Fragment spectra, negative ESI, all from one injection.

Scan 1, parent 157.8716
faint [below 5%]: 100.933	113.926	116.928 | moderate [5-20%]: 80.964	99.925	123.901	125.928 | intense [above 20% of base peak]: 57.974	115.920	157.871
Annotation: Likely inorganic or metal-containing ion. (p = 0.80) The spectrum may be mixed. Retention 14.2 min. Collision energy 30.

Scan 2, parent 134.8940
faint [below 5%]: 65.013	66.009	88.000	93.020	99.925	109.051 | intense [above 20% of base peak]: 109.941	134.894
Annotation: Likely inorganic or metal-containing ion. (p = 0.80). Retention 14.2 min. Collision energy 30.

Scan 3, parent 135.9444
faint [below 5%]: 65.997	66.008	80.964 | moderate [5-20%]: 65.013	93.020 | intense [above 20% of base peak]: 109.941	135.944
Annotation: Likely inorganic or metal-containing ion. This scan alone may not settle the call. (p = 0.73). Retention 14.2 min. Collision energy 30.

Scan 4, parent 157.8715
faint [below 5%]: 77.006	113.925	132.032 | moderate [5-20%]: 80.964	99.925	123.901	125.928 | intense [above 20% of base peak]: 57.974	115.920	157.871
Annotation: Likely inorganic or metal-containing ion. (p = 0.80) The spectrum may be mixed. Retention 14.3 min. Collision energy 30.

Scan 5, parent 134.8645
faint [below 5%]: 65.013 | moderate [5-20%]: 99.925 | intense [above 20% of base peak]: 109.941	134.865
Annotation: Likely inorganic or metal-containing ion. (p = 0.80) The spectrum may be mixed. Retention 14.4 min. Collision energy 30.

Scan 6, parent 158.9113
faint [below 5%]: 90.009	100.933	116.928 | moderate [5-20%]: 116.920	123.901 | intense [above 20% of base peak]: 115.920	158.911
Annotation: Likely inorganic or metal-containing ion. (p = 0.80) The spectrum may be mixed. Retention 14.2 min. Collision energy 30.

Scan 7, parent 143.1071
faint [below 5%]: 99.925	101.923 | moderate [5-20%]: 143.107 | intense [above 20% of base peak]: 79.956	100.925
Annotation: Likely inorganic or metal-containing ion. (p = 0.80) The spectrum may be mixed. Retention 14.2 min. Collision energy 30.

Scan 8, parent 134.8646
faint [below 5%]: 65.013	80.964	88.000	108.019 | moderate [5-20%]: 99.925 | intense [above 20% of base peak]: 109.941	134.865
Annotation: Likely inorganic or metal-containing ion. (p = 0.80) The spectrum may be mixed. Retention 14.2 min. Collision energy 30.

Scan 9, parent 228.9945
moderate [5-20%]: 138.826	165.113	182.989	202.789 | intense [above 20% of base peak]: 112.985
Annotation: Tentative composition C4H3F6O4-. Retention 14.3 min. Collision energy 30.

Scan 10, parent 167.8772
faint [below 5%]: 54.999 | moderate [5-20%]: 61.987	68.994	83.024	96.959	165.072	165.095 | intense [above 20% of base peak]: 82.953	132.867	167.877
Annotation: Likely inorganic or metal-containing ion. (p = 0.80). Retention 14.2 min. Collision energy 30.

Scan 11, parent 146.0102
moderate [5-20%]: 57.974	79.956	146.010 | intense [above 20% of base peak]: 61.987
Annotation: Likely inorganic or metal-containing ion. (p = 0.80). Retention 14.2 min. Collision energy 30.

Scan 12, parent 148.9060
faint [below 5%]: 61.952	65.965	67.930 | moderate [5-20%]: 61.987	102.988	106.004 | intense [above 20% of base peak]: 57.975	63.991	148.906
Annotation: Likely inorganic or metal-containing ion. (p = 0.80). Retention 14.3 min. Collision energy 30.

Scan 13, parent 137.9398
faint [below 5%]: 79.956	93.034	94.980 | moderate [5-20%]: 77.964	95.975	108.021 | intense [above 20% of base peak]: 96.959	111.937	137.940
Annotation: Likely inorganic or metal-containing ion. (p = 0.80). Retention 14.4 min. Collision energy 30.

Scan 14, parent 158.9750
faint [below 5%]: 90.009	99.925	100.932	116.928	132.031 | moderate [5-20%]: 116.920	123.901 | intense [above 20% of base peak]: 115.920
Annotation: Likely inorganic or metal-containing ion. (p = 0.80) The spectrum may be mixed. Retention 14.3 min. Collision energy 30.

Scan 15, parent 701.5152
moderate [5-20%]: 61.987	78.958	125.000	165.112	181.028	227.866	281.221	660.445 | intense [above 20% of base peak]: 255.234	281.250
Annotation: C39H74O8P-; most likely C39H75O8P as [M-H]-. No structure assigned. This scan alone may not settle the call. (p = 0.88). Retention 14.2 min. Collision energy 30.
Chance of each structure for C39H75O8P [M-H]-: CCCCCC=CCCCCCCCCCCC(=O)OC(COC(=O)CCCCCCCCCCCCCCC)COP(=O)(O)OCC 0.15; CCCCCCCCC=CCCCCCCCC(=O)OCC(COP(=O)(O)OCC)OC(=O)CCCCCCCCCCCCCCC 0.12; something else 0.73
Peak formulas, by exact mass: 181.028: C5H10O5P-; 255.234: C16H31O2-; 281.250: C18H33O2-

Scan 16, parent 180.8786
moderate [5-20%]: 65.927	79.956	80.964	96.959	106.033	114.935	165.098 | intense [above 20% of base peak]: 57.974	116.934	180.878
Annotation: Likely inorganic or metal-containing ion. (p = 0.80). Retention 14.3 min. Collision energy 30.

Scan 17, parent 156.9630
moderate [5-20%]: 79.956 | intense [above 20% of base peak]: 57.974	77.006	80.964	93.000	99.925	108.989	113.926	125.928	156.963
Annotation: Likely inorganic or metal-containing ion. (p = 0.80). Retention 14.2 min. Collision energy 30.

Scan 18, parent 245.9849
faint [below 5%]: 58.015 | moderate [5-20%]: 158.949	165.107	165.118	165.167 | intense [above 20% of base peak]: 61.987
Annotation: Likely inorganic or metal-containing ion. This scan alone may not settle the call. (p = 0.78). Retention 14.2 min. Collision energy 30.

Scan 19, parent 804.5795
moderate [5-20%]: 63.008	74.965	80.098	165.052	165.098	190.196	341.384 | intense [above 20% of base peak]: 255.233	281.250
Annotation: Likely the lipid PC 34:1 (C42H82NO8P, [M+HCOO]-). (p = 0.86). Retention 14.2 min. Collision energy 30.
Peak formulas, by exact mass: 63.008: CH3O3-; 255.233: C16H31O2-; 281.250: C18H33O2-

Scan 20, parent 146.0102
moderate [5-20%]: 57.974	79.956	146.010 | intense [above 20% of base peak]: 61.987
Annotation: Likely inorganic or metal-containing ion. This scan alone may not settle the call. (p = 0.78). Retention 14.3 min. Collision energy 30.

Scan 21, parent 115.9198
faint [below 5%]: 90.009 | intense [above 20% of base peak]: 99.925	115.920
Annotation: Likely inorganic or metal-containing ion. (p = 0.80). Retention 14.3 min. Collision energy 30.

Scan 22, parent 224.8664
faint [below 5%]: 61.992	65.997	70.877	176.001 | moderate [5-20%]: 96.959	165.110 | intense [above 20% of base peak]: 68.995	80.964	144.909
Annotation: Likely inorganic or metal-containing ion. (p = 0.80). Retention 14.3 min. Collision energy 30.

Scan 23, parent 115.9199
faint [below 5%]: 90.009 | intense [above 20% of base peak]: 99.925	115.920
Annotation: Likely inorganic or metal-containing ion. (p = 0.80). Retention 14.2 min. Collision energy 30.

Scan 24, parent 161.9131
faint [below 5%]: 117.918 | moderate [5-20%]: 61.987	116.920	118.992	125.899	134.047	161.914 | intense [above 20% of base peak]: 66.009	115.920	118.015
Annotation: Likely inorganic or metal-containing ion. (p = 0.80) The spectrum may be mixed. Retention 14.3 min. Collision energy 30.

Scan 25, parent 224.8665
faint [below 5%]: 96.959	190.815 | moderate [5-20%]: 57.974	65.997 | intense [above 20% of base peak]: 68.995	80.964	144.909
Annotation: Likely inorganic or metal-containing ion. (p = 0.80). Retention 14.2 min. Collision energy 30.

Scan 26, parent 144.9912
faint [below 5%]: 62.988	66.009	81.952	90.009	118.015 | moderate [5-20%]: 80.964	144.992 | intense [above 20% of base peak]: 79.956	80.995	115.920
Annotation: Likely inorganic or metal-containing ion. (p = 0.80). Retention 14.3 min. Collision energy 30.

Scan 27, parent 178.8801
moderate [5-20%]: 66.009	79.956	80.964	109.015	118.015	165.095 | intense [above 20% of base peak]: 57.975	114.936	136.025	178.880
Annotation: Likely inorganic or metal-containing ion. (p = 0.80). Retention 14.3 min. Collision energy 30.

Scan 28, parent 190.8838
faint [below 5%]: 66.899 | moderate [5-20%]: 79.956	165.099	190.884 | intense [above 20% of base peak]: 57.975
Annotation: Likely inorganic or metal-containing ion. (p = 0.65). Retention 14.2 min. Collision energy 30.

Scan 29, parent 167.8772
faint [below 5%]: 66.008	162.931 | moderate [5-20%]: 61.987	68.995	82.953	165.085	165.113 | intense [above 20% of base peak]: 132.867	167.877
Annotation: Likely inorganic or metal-containing ion. (p = 0.80). Retention 14.3 min. Collision energy 30.

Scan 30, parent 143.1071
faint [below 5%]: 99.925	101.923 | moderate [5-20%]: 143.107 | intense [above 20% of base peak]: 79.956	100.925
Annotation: Likely inorganic or metal-containing ion. (p = 0.80) The spectrum may be mixed. Retention 14.3 min. Collision energy 30.

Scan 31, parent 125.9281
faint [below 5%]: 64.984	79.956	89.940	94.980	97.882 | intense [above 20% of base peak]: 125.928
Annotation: Likely inorganic or metal-containing ion. (p = 0.65). Retention 14.3 min. Collision energy 30.

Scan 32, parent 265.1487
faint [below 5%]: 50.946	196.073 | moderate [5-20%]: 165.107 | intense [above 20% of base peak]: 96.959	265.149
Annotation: The ion is C12H25O4S-. This scan alone may not settle the call. Retention 14.3 min. Collision energy 30.

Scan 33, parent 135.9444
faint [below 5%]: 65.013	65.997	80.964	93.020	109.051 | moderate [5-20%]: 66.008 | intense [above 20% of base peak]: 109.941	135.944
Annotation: Likely inorganic or metal-containing ion. This scan alone may not settle the call. (p = 0.75). Retention 14.3 min. Collision energy 30.

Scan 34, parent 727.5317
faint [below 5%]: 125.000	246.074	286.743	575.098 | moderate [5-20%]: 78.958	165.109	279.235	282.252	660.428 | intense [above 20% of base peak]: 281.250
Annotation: Tentatively CCCCCCCCC=CCCCCCCCC(=O)OCC(COP(=O)(O)OCC)OC(=O)CCCCCCCC=CCCCCCCCC or a related isomer (C41H77O8P, [M-H]-). This scan alone may not settle the call. (p = 0.62). Retention 14.2 min. Collision energy 30.
Chance of each structure for C41H77O8P [M-H]-: CCCCCCCCC=CCCCCCCCC(=O)OCC(COP(=O)(O)OCC)OC(=O)CCCCCCCC=CCCCCCCCC 0.42; something else 0.58
Peak formulas, by exact mass: 279.235: C18H31O2-; 281.250: C18H33O2-

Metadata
MS platform: Thermo Q Exactive Orbitrap
Method: negative mode, reversed phase
Run type: pooled QC
Run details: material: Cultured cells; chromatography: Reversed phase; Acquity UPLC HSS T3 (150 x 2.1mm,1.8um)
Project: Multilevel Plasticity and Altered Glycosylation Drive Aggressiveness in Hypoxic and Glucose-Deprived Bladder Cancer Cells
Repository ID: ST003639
